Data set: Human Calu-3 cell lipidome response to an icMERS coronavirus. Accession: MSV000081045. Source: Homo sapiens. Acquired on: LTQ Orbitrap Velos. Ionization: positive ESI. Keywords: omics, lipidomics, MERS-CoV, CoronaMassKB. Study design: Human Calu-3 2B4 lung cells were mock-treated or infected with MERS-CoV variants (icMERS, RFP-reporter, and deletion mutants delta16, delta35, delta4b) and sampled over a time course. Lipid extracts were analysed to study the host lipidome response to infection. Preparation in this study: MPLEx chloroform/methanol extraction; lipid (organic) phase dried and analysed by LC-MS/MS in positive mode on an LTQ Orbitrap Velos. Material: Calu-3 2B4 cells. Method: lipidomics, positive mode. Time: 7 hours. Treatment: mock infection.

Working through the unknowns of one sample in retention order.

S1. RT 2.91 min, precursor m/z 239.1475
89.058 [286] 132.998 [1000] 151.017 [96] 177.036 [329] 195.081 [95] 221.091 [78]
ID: The ion is C10H23O6+. This scan alone may not settle the call. Some main peaks are unassigned, so the spectrum may be mixed.

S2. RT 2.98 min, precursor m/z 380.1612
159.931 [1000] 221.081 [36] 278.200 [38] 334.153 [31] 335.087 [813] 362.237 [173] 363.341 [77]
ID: Ion formula probably C18H26N3O4S+. This scan alone may not settle the call. Some main peaks are unassigned, so the spectrum may be mixed.

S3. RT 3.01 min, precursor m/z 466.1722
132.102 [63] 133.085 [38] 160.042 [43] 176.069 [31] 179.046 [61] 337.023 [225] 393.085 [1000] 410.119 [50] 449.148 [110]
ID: Neutral losses: NH3 to 449.148. Low-mass fragments fit 132.102 C6H14NO2+.

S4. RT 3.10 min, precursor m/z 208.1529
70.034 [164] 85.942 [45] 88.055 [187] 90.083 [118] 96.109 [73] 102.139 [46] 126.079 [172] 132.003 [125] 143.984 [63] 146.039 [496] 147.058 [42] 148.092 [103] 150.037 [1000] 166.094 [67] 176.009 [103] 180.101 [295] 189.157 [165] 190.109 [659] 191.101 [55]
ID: Ion formula probably C9H22NO4+. This scan alone may not settle the call. Some main peaks are unassigned, so the spectrum may be mixed.

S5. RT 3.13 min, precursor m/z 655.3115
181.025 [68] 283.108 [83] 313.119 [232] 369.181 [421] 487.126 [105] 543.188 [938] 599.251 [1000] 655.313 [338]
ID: Neutral losses: C4H8 to 599.251. Ranked ion formulas (unconfirmed): C40H44N2NaO5+ 0.21.

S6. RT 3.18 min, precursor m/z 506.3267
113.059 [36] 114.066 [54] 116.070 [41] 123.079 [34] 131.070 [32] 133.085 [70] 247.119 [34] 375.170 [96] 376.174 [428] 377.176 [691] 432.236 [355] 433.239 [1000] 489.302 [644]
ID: Neutral losses: NH3 to 489.302. Low-mass fragments fit 114.066 C4H8N3O+. Ranked ion formulas (unconfirmed): C23H49NNaO9+ 0.18.

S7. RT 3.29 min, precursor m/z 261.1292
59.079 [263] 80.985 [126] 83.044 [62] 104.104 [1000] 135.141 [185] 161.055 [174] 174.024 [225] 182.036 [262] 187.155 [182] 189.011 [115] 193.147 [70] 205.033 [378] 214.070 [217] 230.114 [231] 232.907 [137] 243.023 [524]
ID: Ion formula probably C10H22NaO6+. Another ion of the same compound would help confirm this.

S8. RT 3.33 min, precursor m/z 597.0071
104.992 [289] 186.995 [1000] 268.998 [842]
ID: Reads as salt cluster ion (C14H21O14Na8+).

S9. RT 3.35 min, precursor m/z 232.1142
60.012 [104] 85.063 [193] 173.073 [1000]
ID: The ion is C8H19NNaO5+. Another ion of the same compound would help confirm this. Some main peaks are unassigned, so the spectrum may be mixed.

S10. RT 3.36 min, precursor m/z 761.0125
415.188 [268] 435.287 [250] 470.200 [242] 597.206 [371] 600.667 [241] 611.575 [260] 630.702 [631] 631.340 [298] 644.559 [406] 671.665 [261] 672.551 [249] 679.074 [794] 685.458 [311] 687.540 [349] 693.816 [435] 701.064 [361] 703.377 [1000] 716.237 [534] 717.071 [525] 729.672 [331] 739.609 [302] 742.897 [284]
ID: Reads as salt cluster ion (C18H27O18Na10+). This scan alone may not settle the call.

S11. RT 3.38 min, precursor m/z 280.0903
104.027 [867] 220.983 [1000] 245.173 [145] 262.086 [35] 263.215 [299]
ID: The ion is C8H20NNaO6P+. This scan alone may not settle the call. Some main peaks are unassigned, so the spectrum may be mixed.

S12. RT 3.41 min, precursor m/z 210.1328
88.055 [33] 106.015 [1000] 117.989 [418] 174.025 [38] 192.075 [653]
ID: Ion formula probably C8H20NO5+. This scan alone may not settle the call. Some main peaks are unassigned, so the spectrum may be mixed.

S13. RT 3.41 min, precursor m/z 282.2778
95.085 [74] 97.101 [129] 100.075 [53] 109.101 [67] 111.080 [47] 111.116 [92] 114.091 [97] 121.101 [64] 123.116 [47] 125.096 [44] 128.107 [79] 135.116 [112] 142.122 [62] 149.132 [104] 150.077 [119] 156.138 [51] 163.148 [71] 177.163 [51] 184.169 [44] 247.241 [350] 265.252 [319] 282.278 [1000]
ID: A weak lead: FA 18:1 amide, C18H35NO, [M+H]+.
Annotated peaks: 95.085 C7H11+ | 97.101 C7H13+ | 100.075 C5H10NO+ | 109.101 C8H13+ | 111.080 C7H11O+ | 111.116 C8H15+ | 114.091 C6H12NO+ | 121.101 C9H13+ | 123.116 C9H15+ | 125.096 C8H13O+ | 128.107 C7H14NO+ | 135.116 C10H15+ | 142.122 C8H16NO+ | 149.132 C11H17+ | 156.138 C9H18NO+ | 184.169 C11H22NO+ (C7H14 lost) | 247.241 C18H31+ (H2O + NH3 lost) | 265.252 C18H33O+ (NH3 lost) | 282.278 C18H36NO+ (precursor)

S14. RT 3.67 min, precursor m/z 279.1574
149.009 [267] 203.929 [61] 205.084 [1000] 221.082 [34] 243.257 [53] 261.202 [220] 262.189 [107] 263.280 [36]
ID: The ion is C16H23O4+. This scan alone may not settle the call. Some main peaks are unassigned, so the spectrum may be mixed.

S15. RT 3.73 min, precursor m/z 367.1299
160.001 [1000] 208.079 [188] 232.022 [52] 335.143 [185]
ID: The ion is C17H23N2O5S+. This scan alone may not settle the call. Some main peaks are unassigned, so the spectrum may be mixed.

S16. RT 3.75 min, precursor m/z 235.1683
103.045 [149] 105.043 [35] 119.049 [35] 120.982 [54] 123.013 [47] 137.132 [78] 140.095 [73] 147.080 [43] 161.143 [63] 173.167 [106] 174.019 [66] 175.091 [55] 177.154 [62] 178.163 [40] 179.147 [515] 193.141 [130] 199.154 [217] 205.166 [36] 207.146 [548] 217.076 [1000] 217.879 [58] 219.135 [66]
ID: Ion formula probably C15H23O2+. This scan alone may not settle the call. Some main peaks are unassigned, so the spectrum may be mixed.

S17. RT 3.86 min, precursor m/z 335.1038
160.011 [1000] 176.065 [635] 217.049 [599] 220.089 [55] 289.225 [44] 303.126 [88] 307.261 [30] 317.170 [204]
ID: The ion is C16H19N2O4S+. This scan alone may not settle the call.
Annotated peaks: 176.065 C11H12S+• | 217.049 C12H9O4+

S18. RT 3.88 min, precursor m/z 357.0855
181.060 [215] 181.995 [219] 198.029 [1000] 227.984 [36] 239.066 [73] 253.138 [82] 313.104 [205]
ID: Likely Penicillin G, CC1(C)SC2C(NC(=O)Cc3ccccc3)C(=O)N2C1C(=O)O or a close isomer (C16H18N2O4S, [M+Na]+). This scan alone may not settle the call.
Annotated peaks: 181.060 C8H9N2O3+ | 198.029 C10H7NaO3+•
Candidates for C16H18N2O4S [M+Na]+, with the chance of each: Penicillin G, CC1(C)SC2C(NC(=O)Cc3ccccc3)C(=O)N2C1C(=O)O, p=0.83 | something else, p=0.17

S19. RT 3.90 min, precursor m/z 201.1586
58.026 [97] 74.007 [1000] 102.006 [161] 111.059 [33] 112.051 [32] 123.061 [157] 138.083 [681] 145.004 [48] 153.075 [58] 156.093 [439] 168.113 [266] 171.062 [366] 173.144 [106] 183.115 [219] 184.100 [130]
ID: Unassigned.

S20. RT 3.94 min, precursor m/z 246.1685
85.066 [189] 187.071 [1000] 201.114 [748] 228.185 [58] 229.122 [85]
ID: Ion formula probably C12H24NO4+. Some main peaks are unassigned, so the spectrum may be mixed.

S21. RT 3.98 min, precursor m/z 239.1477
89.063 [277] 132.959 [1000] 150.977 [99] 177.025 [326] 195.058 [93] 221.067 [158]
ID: The ion is C10H23O6+. This scan alone may not settle the call. Some main peaks are unassigned, so the spectrum may be mixed.

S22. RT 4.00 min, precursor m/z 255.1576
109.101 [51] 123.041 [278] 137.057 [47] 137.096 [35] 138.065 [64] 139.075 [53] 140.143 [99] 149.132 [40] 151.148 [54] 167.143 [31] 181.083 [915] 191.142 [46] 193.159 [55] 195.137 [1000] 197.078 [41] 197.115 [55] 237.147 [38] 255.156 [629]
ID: Neutral losses: C2H4O2 to 195.137. Low-mass fragments fit 151.148 C11H19+, 109.101 C8H13+.
